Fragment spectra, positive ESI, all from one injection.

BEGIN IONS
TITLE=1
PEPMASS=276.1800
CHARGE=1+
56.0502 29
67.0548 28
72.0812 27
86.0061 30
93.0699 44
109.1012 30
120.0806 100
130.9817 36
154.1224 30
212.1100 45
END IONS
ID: C13H26NO5+; most likely C13H25NO5 as [M+H]+. No structure assigned. A better scan would help confirm this. Estimated probability 0.90. It comes off at 3.3 min.
Fragment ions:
  56.0502 C3H6N+
  67.0548 C5H7+
  72.0812 C4H10N+
  93.0699 C7H9+
  109.1012 C8H13+
  120.0806 C8H10N+
  154.1224 C9H16NO+

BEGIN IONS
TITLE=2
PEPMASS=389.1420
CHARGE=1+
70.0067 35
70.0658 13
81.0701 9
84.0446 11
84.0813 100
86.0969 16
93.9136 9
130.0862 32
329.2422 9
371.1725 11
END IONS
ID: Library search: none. Formula: undetermined. Low-mass fragments fit 86.0969 C5H12N+, 84.0813 C5H10N+, 84.0446 C4H6NO+, 81.0701 C6H9+, 70.0658 C4H8N+. Possible markers: 86.0969 (leucine or isoleucine immonium), 84.0813 (lysine or pipecolate immonium). It comes off at 3.3 min.

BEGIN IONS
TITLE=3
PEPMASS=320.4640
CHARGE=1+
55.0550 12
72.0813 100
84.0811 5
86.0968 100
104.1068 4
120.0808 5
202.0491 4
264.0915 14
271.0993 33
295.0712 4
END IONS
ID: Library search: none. Formula: undetermined. Low-mass fragments fit 86.0968 C5H12N+, 84.0811 C5H10N+, 72.0813 C4H10N+, 55.0550 C4H7+. Possible markers: 86.0968 (leucine or isoleucine immonium). It comes off at 3.3 min.

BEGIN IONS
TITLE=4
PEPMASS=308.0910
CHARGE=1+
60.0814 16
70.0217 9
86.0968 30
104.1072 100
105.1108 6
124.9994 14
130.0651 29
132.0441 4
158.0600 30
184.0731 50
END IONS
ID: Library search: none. Formula: undetermined. Low-mass fragments fit 104.1072 C5H14NO+, 86.0968 C5H12N+, 60.0814 C3H10N+. Possible markers: 104.1072 (choline). It comes off at 3.3 min.

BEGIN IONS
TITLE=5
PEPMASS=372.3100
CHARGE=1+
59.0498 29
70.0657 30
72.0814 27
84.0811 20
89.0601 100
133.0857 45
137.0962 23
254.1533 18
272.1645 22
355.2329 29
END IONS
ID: Tentative composition C21H42NO4+. Estimated probability 0.59. It comes off at 3.3 min.
Fragment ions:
  59.0498 C3H7O+
  70.0657 C4H8N+
  72.0814 C4H10N+
  84.0811 C5H10N+
  137.0962 C9H13O+

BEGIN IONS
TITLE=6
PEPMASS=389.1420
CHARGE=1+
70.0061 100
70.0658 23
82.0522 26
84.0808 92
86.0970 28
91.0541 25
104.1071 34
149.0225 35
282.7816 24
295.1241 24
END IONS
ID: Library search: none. Formula: undetermined. Low-mass fragments fit 104.1071 C5H14NO+, 86.0970 C5H12N+, 84.0808 C5H10N+, 70.0658 C4H8N+. Possible markers: 104.1071 (choline), 86.0970 (leucine or isoleucine immonium), 84.0808 (lysine or pipecolate immonium). It comes off at 3.3 min.

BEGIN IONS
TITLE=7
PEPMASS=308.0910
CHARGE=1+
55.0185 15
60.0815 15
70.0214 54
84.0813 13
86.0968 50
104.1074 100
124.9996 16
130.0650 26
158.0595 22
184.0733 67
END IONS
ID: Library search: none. Formula: undetermined. Low-mass fragments fit 104.1074 C5H14NO+, 86.0968 C5H12N+, 84.0813 C5H10N+, 60.0815 C3H10N+, 55.0185 C3H3O+. Possible markers: 104.1074 (choline). It comes off at 3.3 min.

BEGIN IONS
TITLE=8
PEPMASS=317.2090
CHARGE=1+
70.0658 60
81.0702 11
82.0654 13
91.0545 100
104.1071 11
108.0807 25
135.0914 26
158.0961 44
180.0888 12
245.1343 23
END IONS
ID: Tentative composition C15H29N2O5+. This ion alone may not settle the call. Estimated probability 0.54. It comes off at 3.3 min.
Fragment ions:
  70.0658 C4H8N+
  81.0702 C6H9+
  82.0654 C5H8N+
  91.0545 C7H7+
  104.1071 C5H14NO+
  108.0807 C7H10N+
  135.0914 C8H11N2+
  158.0961 C11H12N+

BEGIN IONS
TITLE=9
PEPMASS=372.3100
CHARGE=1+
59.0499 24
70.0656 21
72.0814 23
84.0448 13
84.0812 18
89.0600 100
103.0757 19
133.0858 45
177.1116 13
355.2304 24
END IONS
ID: Tentative composition C21H42NO4+. Estimated probability 0.59. It comes off at 3.4 min.
Fragment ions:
  59.0499 C3H7O+
  70.0656 C4H8N+
  72.0814 C4H10N+
  84.0448 C4H6NO+
  84.0812 C5H10N+
  103.0757 C5H11O2+

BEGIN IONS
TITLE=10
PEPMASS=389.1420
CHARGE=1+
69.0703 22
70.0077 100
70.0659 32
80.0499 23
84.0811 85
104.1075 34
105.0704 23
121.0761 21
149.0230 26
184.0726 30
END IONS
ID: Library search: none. Formula: undetermined. Low-mass fragments fit 105.0704 C8H9+, 104.1075 C5H14NO+, 84.0811 C5H10N+, 80.0499 C5H6N+, 70.0659 C4H8N+, 69.0703 C5H9+. Possible markers: 104.1075 (choline), 84.0811 (lysine or pipecolate immonium), 70.0659 (proline immonium). It comes off at 3.4 min.

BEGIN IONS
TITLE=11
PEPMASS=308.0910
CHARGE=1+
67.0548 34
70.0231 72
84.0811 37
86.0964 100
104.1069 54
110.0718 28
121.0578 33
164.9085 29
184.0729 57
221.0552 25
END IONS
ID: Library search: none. Formula: undetermined. Low-mass fragments fit 104.1069 C5H14NO+, 86.0964 C5H12N+, 84.0811 C5H10N+, 67.0548 C5H7+. Possible markers: 104.1069 (choline), 84.0811 (lysine or pipecolate immonium). It comes off at 3.4 min.

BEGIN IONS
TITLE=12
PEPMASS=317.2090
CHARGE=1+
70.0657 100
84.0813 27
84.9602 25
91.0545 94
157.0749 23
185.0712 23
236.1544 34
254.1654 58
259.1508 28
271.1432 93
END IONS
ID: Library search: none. Formula: undetermined. Low-mass fragments fit 91.0545 C7H7+, 84.0813 C5H10N+, 70.0657 C4H8N+. Possible markers: 91.0545 (benzyl or tropylium), 84.0813 (lysine or pipecolate immonium), 70.0657 (proline immonium). It comes off at 3.4 min.

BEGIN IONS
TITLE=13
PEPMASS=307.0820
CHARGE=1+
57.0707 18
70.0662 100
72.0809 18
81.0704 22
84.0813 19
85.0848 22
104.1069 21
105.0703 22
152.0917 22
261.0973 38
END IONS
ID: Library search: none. Formula: undetermined. Low-mass fragments fit 105.0703 C8H9+, 104.1069 C5H14NO+, 84.0813 C5H10N+, 81.0704 C6H9+, 72.0809 C4H10N+, 70.0662 C4H8N+, 57.0707 C4H9+. Possible markers: 104.1069 (choline), 84.0813 (lysine or pipecolate immonium), 70.0662 (proline immonium). It comes off at 3.4 min.

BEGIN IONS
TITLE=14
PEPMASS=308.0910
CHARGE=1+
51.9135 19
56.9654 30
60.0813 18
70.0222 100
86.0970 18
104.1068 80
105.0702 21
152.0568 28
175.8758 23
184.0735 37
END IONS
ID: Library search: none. Formula: undetermined. Low-mass fragments fit 105.0702 C8H9+, 104.1068 C5H14NO+, 86.0970 C5H12N+, 60.0813 C3H10N+. Possible markers: 104.1068 (choline). It comes off at 3.4 min.

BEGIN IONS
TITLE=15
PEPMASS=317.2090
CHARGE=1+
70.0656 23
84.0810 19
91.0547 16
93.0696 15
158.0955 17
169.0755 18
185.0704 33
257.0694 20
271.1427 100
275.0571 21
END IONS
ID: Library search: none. Formula: undetermined. Low-mass fragments fit 91.0547 C7H7+, 84.0810 C5H10N+, 70.0656 C4H8N+. Possible markers: 91.0547 (benzyl or tropylium), 84.0810 (lysine or pipecolate immonium), 70.0656 (proline immonium). It comes off at 3.4 min.

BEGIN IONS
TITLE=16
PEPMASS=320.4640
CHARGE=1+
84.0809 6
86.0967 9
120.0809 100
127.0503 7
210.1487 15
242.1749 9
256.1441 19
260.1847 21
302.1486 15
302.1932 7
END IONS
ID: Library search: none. Formula: undetermined. Low-mass fragments fit 120.0809 C8H10N+, 86.0967 C5H12N+, 84.0809 C5H10N+. Possible markers: 120.0809 (phenylalanine immonium). It comes off at 3.4 min.

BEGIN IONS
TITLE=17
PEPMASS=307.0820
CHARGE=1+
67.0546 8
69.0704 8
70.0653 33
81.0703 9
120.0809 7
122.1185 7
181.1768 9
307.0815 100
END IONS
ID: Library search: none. Tentative formulas, best first: C16H11N4O3+ 0.18. Low-mass fragments fit 120.0809 C8H10N+, 81.0703 C6H9+, 70.0653 C4H8N+, 69.0704 C5H9+, 67.0546 C5H7+. Possible markers: 120.0809 (phenylalanine immonium), 70.0653 (proline immonium). It comes off at 3.4 min.

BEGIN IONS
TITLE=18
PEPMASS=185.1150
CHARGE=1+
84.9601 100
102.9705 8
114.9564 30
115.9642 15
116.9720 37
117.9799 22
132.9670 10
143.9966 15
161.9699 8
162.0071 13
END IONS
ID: Reads as inorganic or metal-containing ion. Estimated probability 0.80. It comes off at 3.5 min.

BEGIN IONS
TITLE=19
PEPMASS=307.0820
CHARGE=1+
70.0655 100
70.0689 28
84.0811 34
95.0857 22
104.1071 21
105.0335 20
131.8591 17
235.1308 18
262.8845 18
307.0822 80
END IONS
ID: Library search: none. Formula: undetermined. Low-mass fragments fit 104.1071 C5H14NO+, 95.0857 C7H11+, 84.0811 C5H10N+, 70.0655 C4H8N+. Possible markers: 104.1071 (choline), 84.0811 (lysine or pipecolate immonium), 70.0655 (proline immonium). It comes off at 3.5 min.

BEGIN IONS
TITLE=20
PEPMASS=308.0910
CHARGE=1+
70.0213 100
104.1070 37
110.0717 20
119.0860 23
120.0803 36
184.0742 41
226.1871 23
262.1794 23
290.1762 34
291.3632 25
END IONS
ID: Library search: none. Formula: undetermined. Low-mass fragments fit 119.0860 C9H11+, 104.1070 C5H14NO+. Possible markers: 104.1070 (choline). It comes off at 3.5 min.

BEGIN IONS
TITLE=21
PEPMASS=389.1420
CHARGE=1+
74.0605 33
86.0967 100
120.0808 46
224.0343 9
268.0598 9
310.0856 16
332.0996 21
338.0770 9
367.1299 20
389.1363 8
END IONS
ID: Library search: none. Formula: undetermined. Low-mass fragments fit 86.0967 C5H12N+, 74.0605 C3H8NO+. Possible markers: 86.0967 (leucine or isoleucine immonium). It comes off at 3.5 min.

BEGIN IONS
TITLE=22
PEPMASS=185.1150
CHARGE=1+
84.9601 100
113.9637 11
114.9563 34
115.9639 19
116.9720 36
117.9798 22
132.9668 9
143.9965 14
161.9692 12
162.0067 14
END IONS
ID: Reads as inorganic or metal-containing ion. A better scan would help confirm this. Estimated probability 0.78. It comes off at 3.5 min.

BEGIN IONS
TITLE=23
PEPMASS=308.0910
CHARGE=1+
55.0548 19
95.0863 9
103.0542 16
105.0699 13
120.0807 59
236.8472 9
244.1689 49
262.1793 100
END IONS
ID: Tentative composition C17H11N5Na+. A better scan would help confirm this. It comes off at 3.5 min.

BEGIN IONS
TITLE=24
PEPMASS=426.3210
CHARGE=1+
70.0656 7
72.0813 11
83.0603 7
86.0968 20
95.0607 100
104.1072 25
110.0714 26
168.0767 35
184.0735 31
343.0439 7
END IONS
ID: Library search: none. Formula: undetermined. Low-mass fragments fit 104.1072 C5H14NO+, 95.0607 C5H7N2+, 86.0968 C5H12N+, 72.0813 C4H10N+, 70.0656 C4H8N+. Possible markers: 104.1072 (choline). It comes off at 3.5 min.

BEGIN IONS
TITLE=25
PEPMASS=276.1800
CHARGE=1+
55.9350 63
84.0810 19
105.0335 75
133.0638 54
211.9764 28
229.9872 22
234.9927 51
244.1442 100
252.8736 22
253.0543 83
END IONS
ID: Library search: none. Formula: undetermined. Low-mass fragments fit 84.0810 C5H10N+. Possible markers: 84.0810 (lysine or pipecolate immonium). It comes off at 3.5 min.

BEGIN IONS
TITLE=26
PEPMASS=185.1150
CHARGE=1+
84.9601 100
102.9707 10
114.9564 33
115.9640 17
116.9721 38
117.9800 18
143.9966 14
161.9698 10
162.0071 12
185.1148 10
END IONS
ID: Reads as inorganic or metal-containing ion. A better scan would help confirm this. Estimated probability 0.78. It comes off at 3.5 min.

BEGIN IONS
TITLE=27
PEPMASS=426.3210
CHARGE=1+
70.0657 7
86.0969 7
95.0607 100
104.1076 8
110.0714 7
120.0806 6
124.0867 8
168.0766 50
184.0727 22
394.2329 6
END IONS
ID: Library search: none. Formula: undetermined. Low-mass fragments fit 104.1076 C5H14NO+, 95.0607 C5H7N2+, 86.0969 C5H12N+, 70.0657 C4H8N+. It comes off at 3.5 min.

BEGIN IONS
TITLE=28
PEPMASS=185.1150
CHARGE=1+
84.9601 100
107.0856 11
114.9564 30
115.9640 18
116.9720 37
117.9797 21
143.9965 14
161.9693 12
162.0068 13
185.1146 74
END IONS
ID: Reads as inorganic or metal-containing ion. A better scan would help confirm this. Estimated probability 0.78. It comes off at 3.5 min.

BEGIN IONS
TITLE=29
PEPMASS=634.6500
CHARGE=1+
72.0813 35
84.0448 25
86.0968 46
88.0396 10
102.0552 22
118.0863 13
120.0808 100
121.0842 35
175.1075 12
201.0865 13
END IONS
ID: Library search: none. Tentative formulas, best first: C42H84NO2+ 0.49. Low-mass fragments fit 118.0863 C5H12NO2+, 102.0552 C4H8NO2+, 88.0396 C3H6NO2+, 86.0968 C5H12N+, 84.0448 C4H6NO+, 72.0813 C4H10N+. Possible markers: 86.0968 (leucine or isoleucine immonium), 84.0448 (glutamate or glutamine fragment). It comes off at 3.5 min.

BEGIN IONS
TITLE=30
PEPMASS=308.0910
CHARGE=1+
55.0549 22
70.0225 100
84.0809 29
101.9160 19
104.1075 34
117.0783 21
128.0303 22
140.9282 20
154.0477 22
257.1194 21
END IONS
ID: Tentative composition C17H11N5Na+. A better scan would help confirm this. It comes off at 3.5 min.

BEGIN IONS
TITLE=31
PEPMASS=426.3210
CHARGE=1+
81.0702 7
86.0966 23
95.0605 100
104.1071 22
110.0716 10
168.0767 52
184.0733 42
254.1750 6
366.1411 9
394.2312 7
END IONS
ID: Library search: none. Formula: undetermined. Low-mass fragments fit 104.1071 C5H14NO+, 95.0605 C5H7N2+, 86.0966 C5H12N+, 81.0702 C6H9+. Possible markers: 104.1071 (choline). It comes off at 3.6 min.

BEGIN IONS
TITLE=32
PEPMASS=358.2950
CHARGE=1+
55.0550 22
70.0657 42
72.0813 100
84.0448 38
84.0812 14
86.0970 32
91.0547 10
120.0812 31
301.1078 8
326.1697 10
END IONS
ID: Tentative composition C20H40NO4+. Estimated probability 0.61. It comes off at 3.6 min.
Fragment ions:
  55.0550 C4H7+
  70.0657 C4H8N+
  72.0813 C4H10N+
  84.0448 C4H6NO+
  84.0812 C5H10N+
  86.0970 C5H12N+
  91.0547 C7H7+
  120.0812 C8H10N+

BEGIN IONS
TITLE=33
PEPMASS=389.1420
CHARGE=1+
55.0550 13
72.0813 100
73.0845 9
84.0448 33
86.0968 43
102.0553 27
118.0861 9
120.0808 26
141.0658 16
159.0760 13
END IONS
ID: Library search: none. Formula: undetermined. Low-mass fragments fit 118.0861 C5H12NO2+, 102.0553 C4H8NO2+, 86.0968 C5H12N+, 84.0448 C4H6NO+, 72.0813 C4H10N+, 55.0550 C4H7+. Possible markers: 84.0448 (glutamate or glutamine fragment). It comes off at 3.6 min.

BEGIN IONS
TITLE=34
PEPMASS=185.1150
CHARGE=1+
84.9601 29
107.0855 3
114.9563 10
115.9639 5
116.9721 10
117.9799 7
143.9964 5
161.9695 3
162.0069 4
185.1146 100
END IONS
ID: Reads as inorganic or metal-containing ion. A better scan would help confirm this. Estimated probability 0.78. It comes off at 3.6 min.

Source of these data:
Sample origin: Papio
Acquired on: Q Exactive
Preparation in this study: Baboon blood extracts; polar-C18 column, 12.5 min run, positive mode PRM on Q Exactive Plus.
Material: blood
Method: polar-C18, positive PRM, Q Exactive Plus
Data set: Massive UTEP BB Pos PRM 04192019
